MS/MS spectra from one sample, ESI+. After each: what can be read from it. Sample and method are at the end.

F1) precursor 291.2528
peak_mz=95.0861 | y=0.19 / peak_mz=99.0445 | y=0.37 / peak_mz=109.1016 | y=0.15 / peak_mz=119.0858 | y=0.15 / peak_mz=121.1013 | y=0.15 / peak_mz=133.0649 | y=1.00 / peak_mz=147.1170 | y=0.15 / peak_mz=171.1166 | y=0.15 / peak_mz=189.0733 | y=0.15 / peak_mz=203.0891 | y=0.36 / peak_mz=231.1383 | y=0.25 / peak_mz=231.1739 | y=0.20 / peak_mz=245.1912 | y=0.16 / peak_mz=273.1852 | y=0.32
The ion is C16H35O4+. A better scan would help confirm this. Eluted at 616 s.

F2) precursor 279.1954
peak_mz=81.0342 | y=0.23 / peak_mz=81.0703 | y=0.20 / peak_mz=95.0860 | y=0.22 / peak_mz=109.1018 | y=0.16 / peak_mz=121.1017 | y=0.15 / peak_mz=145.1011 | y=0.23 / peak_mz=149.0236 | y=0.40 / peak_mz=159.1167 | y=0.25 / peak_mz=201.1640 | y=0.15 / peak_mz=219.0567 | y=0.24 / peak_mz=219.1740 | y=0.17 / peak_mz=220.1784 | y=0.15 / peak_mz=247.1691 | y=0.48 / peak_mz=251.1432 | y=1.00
Peaks explained: 247.1691 C16H23O2+, 159.1167 C12H15+, 95.0860 C7H11+, 81.0342 C5H5O+. The ion is C17H27O3+. Estimated probability 0.99. Eluted at 621 s.

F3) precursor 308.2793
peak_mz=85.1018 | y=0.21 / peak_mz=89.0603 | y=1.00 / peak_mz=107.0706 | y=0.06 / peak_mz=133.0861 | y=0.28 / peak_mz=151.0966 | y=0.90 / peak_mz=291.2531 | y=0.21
Fragment formulas: 151.0966 C6H15O4+, 85.1018 C6H13+. [M+NH4]+ of C16H34O4; a weak lead is 2-[2-(2-decoxyethoxy)ethoxy]ethanol, CCCCCCCCCCOCCOCCOCCO or something close to it. Class: Organooxygen compounds. Estimated probability 0.56. Eluted at 622 s.
Ranked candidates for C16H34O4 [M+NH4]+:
- 2-[2-(2-decoxyethoxy)ethoxy]ethanol, CCCCCCCCCCOCCOCCOCCO 0.56
- 2-[2-[2-(8-methylnonoxy)ethoxy]ethoxy]ethanol, CC(C)CCCCCCCOCCOCCOCCO 0.11
- other 0.33

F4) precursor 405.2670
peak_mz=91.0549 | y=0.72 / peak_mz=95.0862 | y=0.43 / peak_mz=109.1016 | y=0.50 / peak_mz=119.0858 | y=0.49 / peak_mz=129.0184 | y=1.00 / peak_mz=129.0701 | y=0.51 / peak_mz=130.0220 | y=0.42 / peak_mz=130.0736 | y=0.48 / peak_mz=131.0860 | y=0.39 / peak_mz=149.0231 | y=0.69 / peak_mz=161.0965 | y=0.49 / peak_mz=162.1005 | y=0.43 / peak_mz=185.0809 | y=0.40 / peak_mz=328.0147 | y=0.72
Small ions: 129.0701 C10H9+, 129.0184 C5H5O4+, 91.0549 C7H7+. Eluted at 631 s.

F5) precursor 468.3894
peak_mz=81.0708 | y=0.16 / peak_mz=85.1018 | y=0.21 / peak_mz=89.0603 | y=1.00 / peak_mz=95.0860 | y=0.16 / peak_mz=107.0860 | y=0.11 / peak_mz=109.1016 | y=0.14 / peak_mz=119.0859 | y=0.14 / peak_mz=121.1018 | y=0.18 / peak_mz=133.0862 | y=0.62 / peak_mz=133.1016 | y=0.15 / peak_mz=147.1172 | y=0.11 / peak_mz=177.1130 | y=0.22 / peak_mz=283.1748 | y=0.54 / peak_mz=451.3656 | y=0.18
Ion C24H54NO7+, likely [M+NH4]+ of C24H50O7; structure open. Class: Organooxygen compounds. A better scan would help confirm this. Estimated probability 0.88. Eluted at 637 s.
Ranked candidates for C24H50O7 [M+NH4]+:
- Hexaethylene glycol monododecyl ether, CCCCCCCCCCCCOCCOCCOCCOCCOCCOCCO 0.37
- other 0.63

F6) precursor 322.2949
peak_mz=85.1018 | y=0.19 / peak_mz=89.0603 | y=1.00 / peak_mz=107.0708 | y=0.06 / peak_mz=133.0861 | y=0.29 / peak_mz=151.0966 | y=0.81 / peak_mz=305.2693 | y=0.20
Main product ions: 305.2693 C17H37O4+, 151.0966 C6H15O4+, 85.1018 C6H13+. [M+NH4]+ of C17H36O4; a weak lead is 2-[2-(2-undecoxyethoxy)ethoxy]ethanol, CCCCCCCCCCCOCCOCCOCCO or something close to it. Estimated probability 0.69. Eluted at 641 s.
Ranked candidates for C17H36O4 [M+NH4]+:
- 2-[2-(2-undecoxyethoxy)ethoxy]ethanol, CCCCCCCCCCCOCCOCCOCCO 0.69
- 2-[2-[2-(9-methyldecoxy)ethoxy]ethoxy]ethanol, CC(C)CCCCCCCCOCCOCCOCCO 0.07
- other 0.24

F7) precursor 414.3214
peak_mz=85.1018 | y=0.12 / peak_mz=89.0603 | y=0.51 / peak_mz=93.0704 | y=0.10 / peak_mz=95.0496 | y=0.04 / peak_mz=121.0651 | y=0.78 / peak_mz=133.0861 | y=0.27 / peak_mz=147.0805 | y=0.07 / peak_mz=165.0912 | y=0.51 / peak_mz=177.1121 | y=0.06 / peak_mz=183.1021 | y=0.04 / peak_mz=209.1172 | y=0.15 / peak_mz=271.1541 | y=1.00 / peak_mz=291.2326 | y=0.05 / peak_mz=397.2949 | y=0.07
Fragments: 271.1541 C14H23O5+, 165.0912 C10H13O2+, 121.0651 C8H9O+. Ion C23H44NO5+, likely [M+NH4]+ of C23H40O5; structure open. Estimated probability 1.00. Eluted at 645 s.
Ranked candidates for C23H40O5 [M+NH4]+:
- CCCCCCC(C)(C)c1ccc(OCCOCCOCCOCCO)cc1 0.30
- other 0.70

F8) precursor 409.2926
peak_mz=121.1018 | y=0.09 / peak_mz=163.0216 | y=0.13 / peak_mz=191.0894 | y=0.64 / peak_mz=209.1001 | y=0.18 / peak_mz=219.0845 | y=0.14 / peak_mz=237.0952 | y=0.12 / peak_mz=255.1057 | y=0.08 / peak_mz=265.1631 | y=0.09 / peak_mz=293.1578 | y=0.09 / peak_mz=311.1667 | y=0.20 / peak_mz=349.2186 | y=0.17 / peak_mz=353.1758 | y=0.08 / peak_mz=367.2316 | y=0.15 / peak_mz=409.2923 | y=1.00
Small ions: 121.1018 C9H13+. Eluted at 645 s.

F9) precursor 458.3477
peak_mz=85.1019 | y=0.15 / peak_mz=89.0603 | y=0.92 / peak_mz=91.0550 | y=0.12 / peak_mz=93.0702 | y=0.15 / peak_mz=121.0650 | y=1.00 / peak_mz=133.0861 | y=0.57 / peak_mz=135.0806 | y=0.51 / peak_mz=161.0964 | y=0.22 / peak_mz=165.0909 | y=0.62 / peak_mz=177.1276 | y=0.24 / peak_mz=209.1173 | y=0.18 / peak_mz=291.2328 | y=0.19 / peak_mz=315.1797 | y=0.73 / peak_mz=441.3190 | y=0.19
Peaks explained: 177.1276 C12H17O+, 165.0909 C10H13O2+, 135.0806 C9H11O+, 121.0650 C8H9O+. [M+NH4]+ of C25H44O6; a weak lead is CCCCCCCCCc1ccc(OCCOCCOCCOCCOCCO)cc1 or something close to it. Estimated probability 0.51. Eluted at 646 s.
Ranked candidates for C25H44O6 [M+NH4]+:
- CCCCCCC(C)(C)c1ccc(OCCOCCOCCOCCOCCO)cc1 0.28
- CCCCCCCCCc1ccc(OCCOCCOCCOCCOCCO)cc1 0.14
- other 0.58

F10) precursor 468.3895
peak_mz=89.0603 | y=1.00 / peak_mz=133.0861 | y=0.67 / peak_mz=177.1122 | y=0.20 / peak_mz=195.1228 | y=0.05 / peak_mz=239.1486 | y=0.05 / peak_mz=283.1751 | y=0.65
Main product ions: 283.1751 C12H27O7+, 195.1228 C8H19O5+. Ion C24H54NO7+, likely [M+NH4]+ of C24H50O7; structure open. Class: Organooxygen compounds. Estimated probability 0.84. Eluted at 648 s.
Ranked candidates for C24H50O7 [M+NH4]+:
- Hexaethylene glycol monododecyl ether, CCCCCCCCCCCCOCCOCCOCCOCCOCCOCCO 0.38
- CCCCCCCCCCC(C)OCCOCCOCCOCCOCCOCCO (in silico) 0.05
- other 0.57

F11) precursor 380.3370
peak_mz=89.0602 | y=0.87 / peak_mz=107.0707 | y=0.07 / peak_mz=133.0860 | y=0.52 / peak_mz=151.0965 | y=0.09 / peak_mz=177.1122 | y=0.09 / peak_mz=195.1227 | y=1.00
Main product ions: 195.1227 C8H19O5+, 151.0965 C6H15O4+, 107.0707 C4H11O3+. [M+NH4]+ of C20H42O5; a weak lead is 3,6,9,12-Tetraoxatetracosan-1-ol, CCCCCCCCCCCCOCCOCCOCCOCCO or something close to it. Class: Organooxygen compounds. Estimated probability 0.69. Eluted at 649 s.
Ranked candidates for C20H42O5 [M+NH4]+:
- 3,6,9,12-Tetraoxatetracosan-1-ol, CCCCCCCCCCCCOCCOCCOCCOCCO 0.69
- 2-[2-[2-(2-dodecan-2-yloxyethoxy)ethoxy]ethoxy]ethanol, CCCCCCCCCCC(C)OCCOCCOCCOCCO 0.09
- 2-[2-[2-(2-dodecan-3-yloxyethoxy)ethoxy]ethoxy]ethanol, CCCCCCCCCC(CC)OCCOCCOCCOCCO 0.06
- other 0.16

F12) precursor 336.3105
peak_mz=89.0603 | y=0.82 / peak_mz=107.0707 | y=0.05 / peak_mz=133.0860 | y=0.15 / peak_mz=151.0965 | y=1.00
Fragments: 151.0965 C6H15O4+, 107.0707 C4H11O3+. Likely Triethylene Glycol Monododecyl Ether, CCCCCCCCCCCCOCCOCCOCCO or a close isomer (C18H38O4, [M+NH4]+). Class: Organooxygen compounds. Estimated probability 0.71. Eluted at 649 s.
Ranked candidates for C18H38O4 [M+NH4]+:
- Triethylene Glycol Monododecyl Ether, CCCCCCCCCCCCOCCOCCOCCO 0.71
- 2-[2-[2-(10-methylundecoxy)ethoxy]ethoxy]ethanol, CC(C)CCCCCCCCCOCCOCCOCCO 0.06
- 2-[2-[2-(3-methylundecoxy)ethoxy]ethoxy]ethanol, CCCCCCCCC(C)CCOCCOCCOCCO 0.05
- 2-[2-[2-(9-methylundecoxy)ethoxy]ethoxy]ethanol, CCC(C)CCCCCCCCOCCOCCOCCO 0.04
- 2-[2-[2-(5-methylundecoxy)ethoxy]ethoxy]ethanol, CCCCCCC(C)CCCCOCCOCCOCCO 0.03
- other 0.11

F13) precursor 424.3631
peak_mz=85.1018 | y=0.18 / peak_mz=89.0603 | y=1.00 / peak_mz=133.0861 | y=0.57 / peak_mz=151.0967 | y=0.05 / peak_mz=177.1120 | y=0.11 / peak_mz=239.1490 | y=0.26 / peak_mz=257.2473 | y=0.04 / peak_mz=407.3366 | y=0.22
Peaks explained: 239.1490 C10H23O6+, 151.0967 C6H15O4+, 85.1018 C6H13+. Likely Laureth-5, CCCCCCCCCCCCOCCOCCOCCOCCOCCO or a close isomer (C22H46O6, [M+NH4]+). Class: Organooxygen compounds. Estimated probability 0.82. Eluted at 653 s.
Ranked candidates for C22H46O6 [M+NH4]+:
- Laureth-5, CCCCCCCCCCCCOCCOCCOCCOCCOCCO 0.82
- other 0.18

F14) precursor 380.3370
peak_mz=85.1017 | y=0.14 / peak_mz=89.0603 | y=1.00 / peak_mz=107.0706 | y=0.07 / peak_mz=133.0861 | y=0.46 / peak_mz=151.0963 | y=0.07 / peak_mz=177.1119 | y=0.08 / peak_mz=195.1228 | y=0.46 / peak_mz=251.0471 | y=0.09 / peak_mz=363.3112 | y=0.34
Main product ions: 363.3112 C20H43O5+, 195.1228 C8H19O5+, 107.0706 C4H11O3+, 85.1017 C6H13+. Likely 3,6,9,12-Tetraoxatetracosan-1-ol, CCCCCCCCCCCCOCCOCCOCCOCCO or a close isomer (C20H42O5, [M+NH4]+). Estimated probability 0.82. Eluted at 655 s.
Ranked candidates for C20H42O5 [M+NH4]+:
- 3,6,9,12-Tetraoxatetracosan-1-ol, CCCCCCCCCCCCOCCOCCOCCOCCO 0.82
- 2-[2-[2-[2-(3-methylundecoxy)ethoxy]ethoxy]ethoxy]ethanol, CCCCCCCCC(C)CCOCCOCCOCCOCCO 0.06
- other 0.12

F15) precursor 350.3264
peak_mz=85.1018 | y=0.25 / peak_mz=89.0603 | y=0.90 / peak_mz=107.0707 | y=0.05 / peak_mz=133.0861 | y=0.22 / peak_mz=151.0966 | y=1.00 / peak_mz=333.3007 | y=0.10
Assigned ions: 151.0966 C6H15O4+, 85.1018 C6H13+. [M+NH4]+ of C19H40O4; a weak lead is 2-[2-(2-tridecoxyethoxy)ethoxy]ethanol, CCCCCCCCCCCCCOCCOCCOCCO or something close to it. Class: Organooxygen compounds. Estimated probability 0.57. Eluted at 657 s.
Ranked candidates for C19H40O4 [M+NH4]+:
- 2-[2-(2-tridecoxyethoxy)ethoxy]ethanol, CCCCCCCCCCCCCOCCOCCOCCO 0.57
- other 0.43

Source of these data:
Source given for the study: environmental samples
Acquired on: Q Exactive
Preparation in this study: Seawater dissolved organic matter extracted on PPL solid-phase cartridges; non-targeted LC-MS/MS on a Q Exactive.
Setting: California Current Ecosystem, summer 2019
Extract: PPL solid-phase extraction
Material: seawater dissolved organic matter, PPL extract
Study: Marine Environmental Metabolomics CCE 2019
